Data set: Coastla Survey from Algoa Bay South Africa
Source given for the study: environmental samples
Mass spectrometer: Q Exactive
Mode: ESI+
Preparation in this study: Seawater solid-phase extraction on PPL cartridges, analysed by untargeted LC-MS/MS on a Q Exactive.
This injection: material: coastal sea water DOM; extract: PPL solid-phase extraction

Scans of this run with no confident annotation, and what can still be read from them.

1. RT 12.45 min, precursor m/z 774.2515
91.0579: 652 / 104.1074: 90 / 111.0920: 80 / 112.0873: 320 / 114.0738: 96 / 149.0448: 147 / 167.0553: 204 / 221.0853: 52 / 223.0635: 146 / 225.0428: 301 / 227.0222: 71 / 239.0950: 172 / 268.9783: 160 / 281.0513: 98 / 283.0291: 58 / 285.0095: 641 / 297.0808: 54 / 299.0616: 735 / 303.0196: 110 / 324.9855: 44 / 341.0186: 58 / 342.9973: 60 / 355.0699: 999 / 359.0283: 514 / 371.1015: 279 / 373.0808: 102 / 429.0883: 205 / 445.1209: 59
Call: Likely siloxane background ion.

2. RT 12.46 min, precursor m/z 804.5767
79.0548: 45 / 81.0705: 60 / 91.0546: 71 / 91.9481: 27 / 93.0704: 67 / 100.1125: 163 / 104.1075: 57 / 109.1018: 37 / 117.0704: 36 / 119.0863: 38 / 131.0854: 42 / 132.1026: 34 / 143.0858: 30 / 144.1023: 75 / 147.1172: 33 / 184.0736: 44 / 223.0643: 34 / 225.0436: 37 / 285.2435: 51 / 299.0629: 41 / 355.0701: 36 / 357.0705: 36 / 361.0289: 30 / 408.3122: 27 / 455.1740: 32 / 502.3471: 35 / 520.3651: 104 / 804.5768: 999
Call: Small ions: 147.1172 C11H15+, 144.1023 C7H14NO2+, 143.0858 C11H11+, 132.1026 C6H14NO2+, 131.0854 C10H11+, 119.0863 C9H11+, 117.0704 C9H9+, 109.1018 C8H13+, 104.1075 C5H14NO+, 100.1125 C6H14N+, 93.0704 C7H9+, 91.0546 C7H7+, 81.0705 C6H9+, 79.0548 C6H7+.

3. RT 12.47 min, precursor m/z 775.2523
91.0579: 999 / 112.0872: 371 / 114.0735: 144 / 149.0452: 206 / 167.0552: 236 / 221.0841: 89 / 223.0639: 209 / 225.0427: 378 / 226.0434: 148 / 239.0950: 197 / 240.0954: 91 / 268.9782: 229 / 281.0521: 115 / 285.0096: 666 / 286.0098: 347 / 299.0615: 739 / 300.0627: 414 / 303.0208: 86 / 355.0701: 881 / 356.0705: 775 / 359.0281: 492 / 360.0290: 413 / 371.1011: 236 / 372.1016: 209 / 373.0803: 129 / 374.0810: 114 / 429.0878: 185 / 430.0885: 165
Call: Small ions: 149.0452 C5H9O5+, 112.0872 C5H10N3+.

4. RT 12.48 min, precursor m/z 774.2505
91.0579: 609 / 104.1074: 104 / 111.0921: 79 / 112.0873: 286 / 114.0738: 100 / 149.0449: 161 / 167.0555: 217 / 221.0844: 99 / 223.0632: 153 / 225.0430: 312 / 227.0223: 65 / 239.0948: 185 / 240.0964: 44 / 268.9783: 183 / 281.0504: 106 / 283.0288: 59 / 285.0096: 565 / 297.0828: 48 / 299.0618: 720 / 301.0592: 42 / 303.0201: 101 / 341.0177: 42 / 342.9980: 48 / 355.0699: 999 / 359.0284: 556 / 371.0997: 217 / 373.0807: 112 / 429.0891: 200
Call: Small ions: 149.0449 C5H9O5+, 112.0873 C5H10N3+, 111.0921 C6H11N2+, 104.1074 C5H14NO+.

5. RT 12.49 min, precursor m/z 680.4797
327.0777: 154 / 383.1404: 335 = C22H24O4P+ / 439.2030: 588 = C26H32O4P+ / 495.2657: 999 = C30H40O4P+ / 551.3282: 530 = C34H48O4P+ / 607.3908: 534 = C38H56O4P+ (loss of C4H11N) / 663.4532: 279 = C42H64O4P+ (loss of NH3)
Call: [M+NH4]+ of C42H63O4P, probably Tris(2,4-di-tert-butylphenyl)phosphate, CC(C)(C)c1ccc(OP(=O)(Oc2ccc(C(C)(C)C)cc2C(C)(C)C)Oc2ccc(C(C)(C)C)cc2C(C)(C)C)c(C(C)(C)C)c1. Class: Organic phosphoric acids and derivatives.
Structure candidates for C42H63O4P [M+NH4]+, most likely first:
84% Tris(2,4-di-tert-butylphenyl)phosphate, CC(C)(C)c1ccc(OP(=O)(Oc2ccc(C(C)(C)C)cc2C(C)(C)C)Oc2ccc(C(C)(C)C)cc2C(C)(C)C)c(C(C)(C)C)c1
16% none of these

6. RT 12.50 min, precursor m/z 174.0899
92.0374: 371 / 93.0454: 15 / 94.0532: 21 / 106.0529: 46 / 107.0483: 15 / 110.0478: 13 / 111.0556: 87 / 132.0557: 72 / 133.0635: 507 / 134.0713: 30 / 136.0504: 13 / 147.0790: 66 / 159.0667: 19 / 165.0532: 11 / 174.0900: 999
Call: Precursor loses HCN to 147.0790. Small ions: 134.0713 C7H8N3+, 132.0557 C7H6N3+.

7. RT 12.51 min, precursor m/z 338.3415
81.0705: 415 = C6H9+ / 83.0861: 601 = C6H11+ / 85.1018: 154 = C6H13+ / 86.0606: 92 = C4H8NO+ / 93.0704: 188 = C7H9+ / 95.0860: 494 = C7H11+ / 97.0652: 163 = C6H9O+ / 97.1016: 631 = C7H13+ / 100.0761: 219 = C5H10NO+ / 107.0859: 203 = C8H11+ / 109.1015: 282 = C8H13+ / 111.0807: 203 = C7H11O+ / 111.1171: 292 = C8H15+ / 114.0916: 197 = C6H12NO+ / 121.1014: 315 = C9H13+ / 123.1170: 155 = C9H15+ / 125.0962: 137 = C8H13O+ / 125.1326: 96 = C9H17+ / 128.1071: 153 = C7H14NO+ / 135.1168: 346 = C10H15+ / 139.1117: 98 = C9H15O+ / 142.1228: 97 = C8H16NO+ / 149.1325: 264 = C11H17+ / 163.1480: 140 = C12H19+ / 177.1638: 88 = C13H21+ / 303.3044: 399 = C22H39+ (loss of H2O + NH3) / 321.3152: 441 = C22H41O+ (loss of NH3) / 338.3416: 999 = C22H44NO+ precursor
Call: Likely formula C22H43NO ([M+H]+, ion C22H44NO+). Class: Fatty Acyls.

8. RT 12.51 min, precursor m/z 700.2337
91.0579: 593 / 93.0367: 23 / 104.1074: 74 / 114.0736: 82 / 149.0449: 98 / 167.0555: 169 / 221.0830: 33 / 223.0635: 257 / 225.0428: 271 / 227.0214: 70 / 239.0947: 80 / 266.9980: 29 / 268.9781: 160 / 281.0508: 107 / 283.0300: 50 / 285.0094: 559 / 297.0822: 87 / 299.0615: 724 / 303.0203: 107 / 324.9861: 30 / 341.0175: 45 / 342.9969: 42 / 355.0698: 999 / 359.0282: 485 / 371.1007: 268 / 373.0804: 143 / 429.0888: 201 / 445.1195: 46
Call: Small ions: 149.0449 C5H9O5+, 104.1074 C5H14NO+.

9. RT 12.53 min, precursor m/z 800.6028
86.0970: 53 = C5H12N+ / 104.1073: 999 = C5H14NO+ / 132.1020: 226 = C6H14NO2+ / 178.1074: 31 / 800.6035: 438 = C48H82NO8+ precursor
Call: Tentative composition C48H82NO8+.

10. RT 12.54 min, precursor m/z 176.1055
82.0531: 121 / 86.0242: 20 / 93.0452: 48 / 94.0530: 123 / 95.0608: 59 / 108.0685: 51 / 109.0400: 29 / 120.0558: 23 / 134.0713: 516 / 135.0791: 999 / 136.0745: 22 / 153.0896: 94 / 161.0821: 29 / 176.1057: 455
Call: Small ions: 134.0713 C7H8N3+.

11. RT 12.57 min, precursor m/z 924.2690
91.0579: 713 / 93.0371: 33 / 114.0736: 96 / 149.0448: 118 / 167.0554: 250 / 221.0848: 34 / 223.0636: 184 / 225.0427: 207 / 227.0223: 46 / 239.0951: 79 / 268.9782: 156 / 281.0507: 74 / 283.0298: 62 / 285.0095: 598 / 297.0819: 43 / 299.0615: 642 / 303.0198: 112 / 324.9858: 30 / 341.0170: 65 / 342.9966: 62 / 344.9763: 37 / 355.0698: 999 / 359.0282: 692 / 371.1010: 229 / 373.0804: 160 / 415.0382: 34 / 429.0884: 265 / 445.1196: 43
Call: Likely siloxane background ion.

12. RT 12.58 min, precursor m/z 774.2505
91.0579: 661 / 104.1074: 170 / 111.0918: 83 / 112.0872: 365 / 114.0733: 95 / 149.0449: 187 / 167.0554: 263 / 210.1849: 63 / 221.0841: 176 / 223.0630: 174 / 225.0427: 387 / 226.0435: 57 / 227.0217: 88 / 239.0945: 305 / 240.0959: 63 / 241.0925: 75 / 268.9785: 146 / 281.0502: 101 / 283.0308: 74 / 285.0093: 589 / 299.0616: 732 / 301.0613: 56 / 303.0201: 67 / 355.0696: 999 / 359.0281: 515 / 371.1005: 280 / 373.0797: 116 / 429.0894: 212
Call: Small ions: 149.0449 C5H9O5+, 112.0872 C5H10N3+, 111.0918 C6H11N2+, 104.1074 C5H14NO+.

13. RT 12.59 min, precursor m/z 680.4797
327.0777: 160 / 383.1405: 325 = C22H24O4P+ / 439.2030: 579 = C26H32O4P+ / 495.2657: 999 = C30H40O4P+ / 551.3284: 515 = C34H48O4P+ / 607.3911: 488 = C38H56O4P+ (loss of C4H11N) / 663.4532: 263 = C42H64O4P+ (loss of NH3)
Call: [M+NH4]+ of C42H63O4P, probably Tris(2,4-di-tert-butylphenyl)phosphate, CC(C)(C)c1ccc(OP(=O)(Oc2ccc(C(C)(C)C)cc2C(C)(C)C)Oc2ccc(C(C)(C)C)cc2C(C)(C)C)c(C(C)(C)C)c1.
Structure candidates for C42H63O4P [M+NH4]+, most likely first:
84% Tris(2,4-di-tert-butylphenyl)phosphate, CC(C)(C)c1ccc(OP(=O)(Oc2ccc(C(C)(C)C)cc2C(C)(C)C)Oc2ccc(C(C)(C)C)cc2C(C)(C)C)c(C(C)(C)C)c1
16% none of these

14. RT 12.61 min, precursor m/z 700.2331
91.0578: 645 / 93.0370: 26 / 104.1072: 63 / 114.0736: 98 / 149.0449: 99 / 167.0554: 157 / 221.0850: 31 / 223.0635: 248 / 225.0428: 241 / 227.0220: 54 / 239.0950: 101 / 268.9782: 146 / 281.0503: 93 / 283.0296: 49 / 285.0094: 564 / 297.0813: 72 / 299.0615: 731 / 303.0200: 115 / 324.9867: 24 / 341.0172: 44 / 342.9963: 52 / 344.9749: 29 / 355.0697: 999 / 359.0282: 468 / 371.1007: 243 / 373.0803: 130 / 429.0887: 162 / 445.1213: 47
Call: Likely siloxane background ion.

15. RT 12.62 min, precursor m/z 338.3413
81.0704: 389 = C6H9+ / 83.0861: 582 = C6H11+ / 85.1016: 120 = C6H13+ / 86.0605: 85 = C4H8NO+ / 93.0703: 156 = C7H9+ / 95.0860: 462 = C7H11+ / 97.0652: 189 = C6H9O+ / 97.1016: 588 = C7H13+ / 100.0762: 234 = C5H10NO+ / 107.0858: 162 = C8H11+ / 109.1014: 317 = C8H13+ / 111.0807: 173 = C7H11O+ / 111.1170: 310 = C8H15+ / 114.0917: 230 = C6H12NO+ / 121.1013: 300 = C9H13+ / 123.1168: 159 = C9H15+ / 125.0963: 134 = C8H13O+ / 125.1327: 86 = C9H17+ / 128.1070: 137 = C7H14NO+ / 135.1168: 367 = C10H15+ / 139.1112: 126 = C9H15O+ / 142.1225: 76 = C8H16NO+ / 149.1325: 282 = C11H17+ / 163.1483: 120 = C12H19+ / 177.1639: 83 = C13H21+ / 303.3040: 346 / 321.3149: 404 / 338.3413: 999 = C22H44NO+ precursor
Call: Likely formula C22H43NO ([M+H]+, ion C22H44NO+).

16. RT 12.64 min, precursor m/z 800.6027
86.0969: 56 = C5H12N+ / 104.1074: 999 = C5H14NO+ / 132.1020: 234 = C6H14NO2+ / 178.1076: 30 / 800.6034: 487 = C48H82NO8+ precursor
Call: Tentative composition C48H82NO8+.

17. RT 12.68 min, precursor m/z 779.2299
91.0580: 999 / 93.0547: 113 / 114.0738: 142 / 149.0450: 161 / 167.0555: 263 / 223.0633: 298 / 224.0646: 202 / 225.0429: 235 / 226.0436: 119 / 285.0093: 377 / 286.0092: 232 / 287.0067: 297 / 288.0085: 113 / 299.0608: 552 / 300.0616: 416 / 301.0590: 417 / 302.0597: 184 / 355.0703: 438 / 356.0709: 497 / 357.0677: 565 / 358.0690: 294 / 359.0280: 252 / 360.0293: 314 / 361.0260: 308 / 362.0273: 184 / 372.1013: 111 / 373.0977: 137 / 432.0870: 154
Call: Small ions: 149.0450 C5H9O5+, 93.0547 C3H9O3+.

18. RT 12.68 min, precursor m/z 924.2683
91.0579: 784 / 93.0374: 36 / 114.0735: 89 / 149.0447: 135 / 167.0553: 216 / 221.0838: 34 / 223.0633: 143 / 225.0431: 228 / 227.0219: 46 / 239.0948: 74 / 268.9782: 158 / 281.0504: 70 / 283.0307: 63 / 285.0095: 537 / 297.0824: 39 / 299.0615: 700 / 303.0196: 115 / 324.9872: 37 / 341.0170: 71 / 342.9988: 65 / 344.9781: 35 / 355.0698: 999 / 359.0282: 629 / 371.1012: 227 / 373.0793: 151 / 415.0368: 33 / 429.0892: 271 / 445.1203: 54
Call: Likely siloxane background ion.

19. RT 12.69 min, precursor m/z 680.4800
327.0779: 169 = C18H16O4P+ / 383.1406: 355 = C22H24O4P+ / 439.2032: 581 = C26H32O4P+ / 495.2658: 999 = C30H40O4P+ / 551.3284: 536 = C34H48O4P+ / 607.3911: 556 = C38H56O4P+ (loss of C4H11N) / 663.4536: 292 = C42H64O4P+ (loss of NH3)
Call: [M+NH4]+ of C42H63O4P, probably Tris(2,4-di-tert-butylphenyl)phosphate, CC(C)(C)c1ccc(OP(=O)(Oc2ccc(C(C)(C)C)cc2C(C)(C)C)Oc2ccc(C(C)(C)C)cc2C(C)(C)C)c(C(C)(C)C)c1.
Structure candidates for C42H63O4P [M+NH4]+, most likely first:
84% Tris(2,4-di-tert-butylphenyl)phosphate, CC(C)(C)c1ccc(OP(=O)(Oc2ccc(C(C)(C)C)cc2C(C)(C)C)Oc2ccc(C(C)(C)C)cc2C(C)(C)C)c(C(C)(C)C)c1
16% none of these
